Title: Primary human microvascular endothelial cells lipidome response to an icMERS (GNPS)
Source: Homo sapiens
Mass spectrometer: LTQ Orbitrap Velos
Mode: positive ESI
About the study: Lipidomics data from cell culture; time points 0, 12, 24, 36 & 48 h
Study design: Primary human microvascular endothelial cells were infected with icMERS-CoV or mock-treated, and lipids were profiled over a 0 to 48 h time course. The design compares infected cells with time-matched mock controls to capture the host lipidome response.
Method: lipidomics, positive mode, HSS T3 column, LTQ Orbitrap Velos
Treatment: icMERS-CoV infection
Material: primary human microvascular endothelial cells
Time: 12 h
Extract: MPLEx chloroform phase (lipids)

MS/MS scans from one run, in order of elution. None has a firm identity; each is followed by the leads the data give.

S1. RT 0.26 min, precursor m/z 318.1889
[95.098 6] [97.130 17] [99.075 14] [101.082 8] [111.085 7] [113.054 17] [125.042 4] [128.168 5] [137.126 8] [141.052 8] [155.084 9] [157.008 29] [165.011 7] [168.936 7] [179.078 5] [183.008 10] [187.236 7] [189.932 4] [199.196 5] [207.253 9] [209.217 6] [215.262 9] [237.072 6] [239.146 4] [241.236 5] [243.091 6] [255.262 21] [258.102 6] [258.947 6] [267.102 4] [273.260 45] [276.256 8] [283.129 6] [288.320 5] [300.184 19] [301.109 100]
Small ions: 155.084 C12H11+, 101.082 C3H9N4+. No formula scored well. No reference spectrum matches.

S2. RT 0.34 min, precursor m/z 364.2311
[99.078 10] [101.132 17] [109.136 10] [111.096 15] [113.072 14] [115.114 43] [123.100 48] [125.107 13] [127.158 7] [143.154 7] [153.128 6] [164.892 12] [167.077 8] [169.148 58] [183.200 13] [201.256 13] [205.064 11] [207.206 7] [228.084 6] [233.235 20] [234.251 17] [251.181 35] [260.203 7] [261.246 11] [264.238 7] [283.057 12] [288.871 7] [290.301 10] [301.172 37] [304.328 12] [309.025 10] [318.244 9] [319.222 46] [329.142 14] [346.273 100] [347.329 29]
Small ions: 143.154 C8H19N2+, 125.107 C7H13N2+, 101.132 C7H17+. No formula scored well. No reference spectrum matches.

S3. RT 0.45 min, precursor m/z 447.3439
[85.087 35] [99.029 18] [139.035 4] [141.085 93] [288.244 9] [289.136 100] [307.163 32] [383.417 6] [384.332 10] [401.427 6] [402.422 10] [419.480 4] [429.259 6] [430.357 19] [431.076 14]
Ion formula probably C28H47O4+. Some main peaks are unassigned, so the spectrum may be mixed.

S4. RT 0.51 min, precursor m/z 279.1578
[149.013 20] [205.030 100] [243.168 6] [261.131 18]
The ion is C16H23O4+. This scan alone may not settle the call. Some main peaks are unassigned, so the spectrum may be mixed.

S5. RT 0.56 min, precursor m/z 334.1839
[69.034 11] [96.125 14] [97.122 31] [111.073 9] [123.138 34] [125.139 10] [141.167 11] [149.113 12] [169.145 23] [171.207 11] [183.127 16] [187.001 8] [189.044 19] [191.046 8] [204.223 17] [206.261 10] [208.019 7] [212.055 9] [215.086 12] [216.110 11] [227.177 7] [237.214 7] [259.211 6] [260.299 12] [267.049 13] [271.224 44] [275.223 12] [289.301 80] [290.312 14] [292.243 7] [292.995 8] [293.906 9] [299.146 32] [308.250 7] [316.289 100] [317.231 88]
Neutral losses: H2O + NH3 to 299.146. Small ions: 69.034 C4H5O+. No formula scored well. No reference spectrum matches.

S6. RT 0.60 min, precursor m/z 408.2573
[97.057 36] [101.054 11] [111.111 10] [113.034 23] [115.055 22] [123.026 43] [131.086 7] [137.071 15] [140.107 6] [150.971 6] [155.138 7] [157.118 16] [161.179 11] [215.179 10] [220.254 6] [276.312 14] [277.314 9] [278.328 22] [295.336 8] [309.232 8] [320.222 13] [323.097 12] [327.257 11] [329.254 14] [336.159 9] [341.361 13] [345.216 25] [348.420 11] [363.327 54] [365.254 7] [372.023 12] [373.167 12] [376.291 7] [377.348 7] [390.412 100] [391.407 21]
Small ions: 140.107 C8H14NO+, 137.071 C7H9N2O+, 113.034 C4H5N2O2+. No formula scored well. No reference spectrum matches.

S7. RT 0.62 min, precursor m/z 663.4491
[439.200 4][C26H32O4P+] [495.263 60][C30H40O4P+] [551.326 100][C34H48O4P+] [607.388 56][C38H56O4P+ (C4H8 lost)] [663.450 13][C42H64O4P+ precursor]
Likely Tris(2,4-di-tert-butylphenyl)phosphate, CC(C)(C)c1ccc(OP(=O)(Oc2ccc(C(C)(C)C)cc2C(C)(C)C)Oc2ccc(C(C)(C)C)cc2C(C)(C)C)c(C(C)(C)C)c1 or a close isomer (C42H63O4P, [M+H]+). Class: Organic phosphoric acids and derivatives.
Structure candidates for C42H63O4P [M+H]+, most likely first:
  Tris(2,4-di-tert-butylphenyl)phosphate, CC(C)(C)c1ccc(OP(=O)(Oc2ccc(C(C)(C)C)cc2C(C)(C)C)Oc2ccc(C(C)(C)C)cc2C(C)(C)C)c(C(C)(C)C)c1: 0.40
  tris(3,5-ditert-butylphenyl) phosphate, CC(C)(C)c1cc(OP(=O)(Oc2cc(C(C)(C)C)cc(C(C)(C)C)c2)Oc2cc(C(C)(C)C)cc(C(C)(C)C)c2)cc(C(C)(C)C)c1: 0.04
  other: 0.56

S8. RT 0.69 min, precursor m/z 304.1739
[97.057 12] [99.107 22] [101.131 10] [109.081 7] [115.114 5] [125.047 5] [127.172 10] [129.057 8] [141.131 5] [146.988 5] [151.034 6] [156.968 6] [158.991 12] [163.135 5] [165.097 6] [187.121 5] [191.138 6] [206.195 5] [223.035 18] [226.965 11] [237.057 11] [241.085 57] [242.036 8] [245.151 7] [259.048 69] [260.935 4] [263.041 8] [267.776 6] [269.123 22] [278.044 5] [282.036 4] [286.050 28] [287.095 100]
Ion formula probably C14H26NO6+. This scan alone may not settle the call. Some main peaks are unassigned, so the spectrum may be mixed.

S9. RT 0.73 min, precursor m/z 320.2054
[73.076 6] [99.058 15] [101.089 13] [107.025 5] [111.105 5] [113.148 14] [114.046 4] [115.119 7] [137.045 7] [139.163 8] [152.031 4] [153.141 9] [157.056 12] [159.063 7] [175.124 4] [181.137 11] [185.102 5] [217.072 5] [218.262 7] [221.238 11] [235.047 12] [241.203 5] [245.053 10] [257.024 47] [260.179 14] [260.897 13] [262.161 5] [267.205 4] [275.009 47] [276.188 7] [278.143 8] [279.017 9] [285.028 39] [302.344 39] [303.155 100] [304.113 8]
Small ions: 73.076 C3H9N2+. No formula scored well. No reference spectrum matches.

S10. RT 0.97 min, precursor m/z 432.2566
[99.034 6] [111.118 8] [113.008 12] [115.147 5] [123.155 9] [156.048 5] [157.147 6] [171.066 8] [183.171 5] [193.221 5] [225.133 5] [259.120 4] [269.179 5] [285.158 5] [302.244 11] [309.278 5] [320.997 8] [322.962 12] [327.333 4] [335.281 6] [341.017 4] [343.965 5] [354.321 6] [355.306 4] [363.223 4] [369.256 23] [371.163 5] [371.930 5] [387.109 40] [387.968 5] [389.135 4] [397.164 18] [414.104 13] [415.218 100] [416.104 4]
Ion formula probably C21H38NO8+.

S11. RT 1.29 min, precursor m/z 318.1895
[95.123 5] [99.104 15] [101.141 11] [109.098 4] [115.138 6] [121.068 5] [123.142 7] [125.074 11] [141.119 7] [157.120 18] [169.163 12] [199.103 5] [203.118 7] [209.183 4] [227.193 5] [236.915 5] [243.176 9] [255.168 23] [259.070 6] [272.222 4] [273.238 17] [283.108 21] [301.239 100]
Ion formula probably C15H28NO6+. This scan alone may not settle the call. Some main peaks are unassigned, so the spectrum may be mixed.

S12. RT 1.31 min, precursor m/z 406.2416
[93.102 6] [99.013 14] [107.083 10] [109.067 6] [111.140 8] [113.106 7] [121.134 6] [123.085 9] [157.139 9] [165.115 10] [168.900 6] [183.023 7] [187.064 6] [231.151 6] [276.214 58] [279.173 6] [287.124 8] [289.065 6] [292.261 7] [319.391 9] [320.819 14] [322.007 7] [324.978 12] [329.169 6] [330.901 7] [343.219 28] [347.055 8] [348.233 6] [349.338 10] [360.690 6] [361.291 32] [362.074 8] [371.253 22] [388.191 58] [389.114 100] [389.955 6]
Small ions: 113.106 C6H13N2+. No formula scored well. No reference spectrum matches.

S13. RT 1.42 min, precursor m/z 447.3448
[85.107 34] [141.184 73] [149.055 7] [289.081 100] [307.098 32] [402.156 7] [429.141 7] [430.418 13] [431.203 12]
Ion formula probably C28H47O4+. This scan alone may not settle the call. Some main peaks are unassigned, so the spectrum may be mixed.

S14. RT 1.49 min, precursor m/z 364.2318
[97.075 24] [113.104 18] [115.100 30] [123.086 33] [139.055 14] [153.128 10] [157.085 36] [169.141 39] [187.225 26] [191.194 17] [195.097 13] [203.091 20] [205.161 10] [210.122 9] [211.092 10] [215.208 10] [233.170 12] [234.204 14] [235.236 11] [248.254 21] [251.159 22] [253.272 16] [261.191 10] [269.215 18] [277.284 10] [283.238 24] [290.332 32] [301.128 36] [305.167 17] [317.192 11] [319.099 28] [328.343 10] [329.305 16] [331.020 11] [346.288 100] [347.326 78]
Small ions: 157.085 C8H13O3+, 97.075 C5H9N2+. No formula scored well. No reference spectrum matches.

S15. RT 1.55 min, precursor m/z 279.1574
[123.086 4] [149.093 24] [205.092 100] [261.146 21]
Ion formula probably C16H23O4+. Some main peaks are unassigned, so the spectrum may be mixed.

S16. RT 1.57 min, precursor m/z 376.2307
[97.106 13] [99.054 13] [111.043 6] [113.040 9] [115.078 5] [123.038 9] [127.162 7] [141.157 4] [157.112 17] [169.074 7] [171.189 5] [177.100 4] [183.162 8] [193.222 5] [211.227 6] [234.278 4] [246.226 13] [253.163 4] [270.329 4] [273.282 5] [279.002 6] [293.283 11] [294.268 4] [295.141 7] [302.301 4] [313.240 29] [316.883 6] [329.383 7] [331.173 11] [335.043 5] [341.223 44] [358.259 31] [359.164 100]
Ion formula probably C18H34NO7+. This scan alone may not settle the call.
